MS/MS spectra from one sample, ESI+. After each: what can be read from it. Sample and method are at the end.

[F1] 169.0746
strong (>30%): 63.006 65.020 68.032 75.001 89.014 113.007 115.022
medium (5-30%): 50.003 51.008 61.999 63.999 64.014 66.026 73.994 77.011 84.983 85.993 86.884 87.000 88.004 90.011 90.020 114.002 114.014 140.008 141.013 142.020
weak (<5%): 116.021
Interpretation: Ion formula C11H9N2+; adduct and structure open. This scan alone may not settle the call. Some main peaks are unassigned, so the spectrum may be mixed. RT = 67 s

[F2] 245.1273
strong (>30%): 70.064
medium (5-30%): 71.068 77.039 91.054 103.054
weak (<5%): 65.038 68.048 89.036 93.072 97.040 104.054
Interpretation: [M+H]+ of C14H16N2O2; probably cyclo(L-Phe-D-Pro), O=C1NC(Cc2ccccc2)C(=O)N2CCCC12 or a near isomer. (p = 0.71). RT = 75 s.
Assigned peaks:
- 103.054 C8H7+ loss of C6H10N2O2
- 97.040 C4H5N2O+ loss of C10H12O
- 91.054 C7H7+ loss of C7H10N2O2
- 77.039 C6H5+ loss of C8H12N2O2
- 70.064 C4H8N+ loss of C10H9NO2
Possible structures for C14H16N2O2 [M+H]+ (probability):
- cyclo(L-Phe-D-Pro), O=C1NC(Cc2ccccc2)C(=O)N2CCCC12: 0.71
- none of these: 0.29

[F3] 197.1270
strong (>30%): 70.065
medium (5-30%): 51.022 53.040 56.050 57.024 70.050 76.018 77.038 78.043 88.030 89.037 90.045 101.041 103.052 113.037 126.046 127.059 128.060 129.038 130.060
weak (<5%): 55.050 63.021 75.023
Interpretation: Likely formula C10H16N2O2 ([M+H]+, ion C10H17N2O2+). This scan alone may not settle the call. (p = 0.77). RT = 65 s.
Assigned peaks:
- 89.037 C7H5+ loss of C3H12N2O2
- 77.038 C6H5+ loss of C4H12N2O2
- 70.065 C4H8N+ loss of C6H9NO2
- 56.050 C3H6N+ loss of C7H11NO2
- 51.022 C4H3+ loss of C6H14N2O2

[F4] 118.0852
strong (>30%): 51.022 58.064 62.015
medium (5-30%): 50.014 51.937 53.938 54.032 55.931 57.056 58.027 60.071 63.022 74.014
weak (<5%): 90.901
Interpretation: Ion formula probably C5H12NO2+. (p = 0.67). RT = 79 s.
Assigned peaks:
- 58.064 C3H8N+ loss of C2H4O2
- 54.032 C3H4N+ loss of C2H8O2
- 51.022 C4H3+ loss of CH9NO2

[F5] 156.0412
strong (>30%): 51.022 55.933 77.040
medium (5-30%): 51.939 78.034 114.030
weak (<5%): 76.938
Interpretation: Ion formula probably C5H11KNO2+. Another ion of the same compound would help confirm this. RT = 55 s

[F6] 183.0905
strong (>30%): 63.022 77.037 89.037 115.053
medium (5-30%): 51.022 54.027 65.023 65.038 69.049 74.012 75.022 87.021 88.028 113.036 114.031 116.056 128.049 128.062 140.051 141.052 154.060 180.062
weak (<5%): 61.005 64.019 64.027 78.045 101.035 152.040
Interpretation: Tentatively Harman, Cc1nccc2c1[nH]c1ccccc12 (C12H10N2, [M+H]+). (p = 0.52). RT = 71 s.
Assigned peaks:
- 128.049 C9H6N+ loss of C3H5N
- 115.053 C9H7+ loss of C3H4N2
- 89.037 C7H5+ loss of C5H6N2
- 77.037 C6H5+ loss of C6H6N2
- 65.038 C5H5+ loss of C7H6N2
- 63.022 C5H3+ loss of C7H8N2
- 51.022 C4H3+ loss of C8H8N2
Possible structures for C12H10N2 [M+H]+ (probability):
- Harman, Cc1nccc2c1[nH]c1ccccc12: 0.52
- Marinoquinoline A, Cc1nc2ccccc2c2cc[nH]c12: 0.03
- none of these: 0.45

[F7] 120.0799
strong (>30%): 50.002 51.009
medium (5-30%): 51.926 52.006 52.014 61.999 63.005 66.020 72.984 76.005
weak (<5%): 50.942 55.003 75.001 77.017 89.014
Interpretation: Ion formula C8H10N+; adduct and structure open. This scan alone may not settle the call. (p = 0.98). RT = 80 s.
Assigned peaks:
- 50.002 C3N+ loss of C5H10

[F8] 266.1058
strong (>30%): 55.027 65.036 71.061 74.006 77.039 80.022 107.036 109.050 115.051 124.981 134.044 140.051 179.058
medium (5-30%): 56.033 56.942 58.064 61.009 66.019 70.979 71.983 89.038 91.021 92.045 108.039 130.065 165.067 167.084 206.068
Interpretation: Low-mass fragments fit 130.065 C9H8N+, 77.039 C6H5+, 71.061 C3H7N2+, 58.064 C3H8N+. RT = 78 s

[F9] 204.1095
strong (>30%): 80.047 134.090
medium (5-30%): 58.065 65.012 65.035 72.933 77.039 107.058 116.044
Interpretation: Likely formula C9H15N3O ([M+Na]+, ion C9H15N3NaO+). Another ion of the same compound would help confirm this. (p = 0.77). RT = 72 s.
Assigned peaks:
- 107.058 C4H8N2Na+ loss of C5H7NO
- 80.047 C3H7NNa+ loss of C6H8N2O
- 77.039 C6H5+ loss of C3H10N3NaO
- 58.065 C3H8N+ loss of C6H7N2NaO

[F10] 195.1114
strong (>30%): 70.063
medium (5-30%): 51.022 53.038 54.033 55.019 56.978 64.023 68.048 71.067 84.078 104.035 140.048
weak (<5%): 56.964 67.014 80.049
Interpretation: [M+H]+ of C10H14N2O2; a weak lead is O=C1C2CCCN2C(=O)C2CCCN12 or something close to it. (p = 0.60). RT = 55 s.
Assigned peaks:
- 80.049 C5H6N+ loss of C5H9NO2
- 70.063 C4H8N+ loss of C6H7NO2
- 68.048 C4H6N+ loss of C6H9NO2
- 55.019 C3H3O+ loss of C7H12N2O
- 54.033 C3H4N+ loss of C7H11NO2
- 53.038 C4H5+ loss of C6H10N2O2
- 51.022 C4H3+ loss of C6H12N2O2
Possible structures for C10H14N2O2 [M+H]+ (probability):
- O=C1C2CCCN2C(=O)C2CCCN12: 0.60
- C=CCC1NC(=O)C2CCCN2C1=O: 0.04
- none of these: 0.36

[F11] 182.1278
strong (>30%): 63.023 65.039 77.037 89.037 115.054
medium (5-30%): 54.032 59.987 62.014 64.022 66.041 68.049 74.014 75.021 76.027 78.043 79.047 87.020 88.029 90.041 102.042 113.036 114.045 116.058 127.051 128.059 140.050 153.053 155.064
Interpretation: Likely formula C9H15N3O ([M+H]+, ion C9H16N3O+). This scan alone may not settle the call. (p = 0.77). RT = 70 s.
Assigned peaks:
- 89.037 C7H5+ loss of C2H11N3O
- 77.037 C6H5+ loss of C3H11N3O
- 68.049 C4H6N+ loss of C5H10N2O
- 65.039 C5H5+ loss of C4H11N3O
- 63.023 C5H3+ loss of C4H13N3O

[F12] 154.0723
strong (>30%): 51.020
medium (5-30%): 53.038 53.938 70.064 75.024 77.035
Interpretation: Ion formula probably C5H8N5O+. Another ion of the same compound would help confirm this. Some main peaks are unassigned, so the spectrum may be mixed. RT = 75 s

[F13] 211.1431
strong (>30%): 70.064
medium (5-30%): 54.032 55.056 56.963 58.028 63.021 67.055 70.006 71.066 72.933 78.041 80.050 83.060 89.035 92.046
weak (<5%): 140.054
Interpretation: Likely formula C11H18N2O2 ([M+H]+, ion C11H19N2O2+). (p = 0.88). RT = 71 s.
Assigned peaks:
- 89.035 C2H5N2O2+ loss of C9H14
- 83.060 C4H7N2+ loss of C7H12O2
- 80.050 C5H6N+ loss of C6H13NO2
- 70.064 C4H8N+ loss of C7H11NO2
- 67.055 C5H7+ loss of C6H12N2O2
- 58.028 C2H4NO+ loss of C9H15NO
- 55.056 C4H7+ loss of C7H12N2O2
- 54.032 C3H4N+ loss of C8H15NO2

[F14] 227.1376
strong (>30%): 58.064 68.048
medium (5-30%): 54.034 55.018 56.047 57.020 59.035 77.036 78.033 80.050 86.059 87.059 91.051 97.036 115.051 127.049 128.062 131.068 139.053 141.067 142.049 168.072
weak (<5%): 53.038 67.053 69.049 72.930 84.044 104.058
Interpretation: Ion formula probably C11H19N2O3+. Class: Carboxylic acids and derivatives. (p = 0.58). RT = 60 s.
Assigned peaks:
- 142.049 C6H8NO3+ loss of C5H11N
- 141.067 C6H9N2O2+ loss of C5H10O
- 127.049 C5H7N2O2+ loss of C6H12O
- 115.051 C4H7N2O2+ loss of C7H12O
- 91.051 C2H7N2O2+ loss of C9H12O
- 86.059 C4H8NO+ loss of C7H11NO2
- 80.050 C5H6N+ loss of C6H13NO3
- 78.033 C5H4N+ loss of C6H15NO3
- 68.048 C4H6N+ loss of C7H13NO3
- 58.064 C3H8N+ loss of C8H11NO3
- 55.018 C3H3O+ loss of C8H16N2O2
- 54.034 C3H4N+ loss of C8H15NO3

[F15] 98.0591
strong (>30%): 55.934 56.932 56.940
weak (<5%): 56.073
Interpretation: Reads as inorganic or metal-containing ion. This scan alone may not settle the call. (p = 0.75). RT = 76 s

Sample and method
Organism: Antarctic bacteria
MS platform: Agilent QTOF
Project: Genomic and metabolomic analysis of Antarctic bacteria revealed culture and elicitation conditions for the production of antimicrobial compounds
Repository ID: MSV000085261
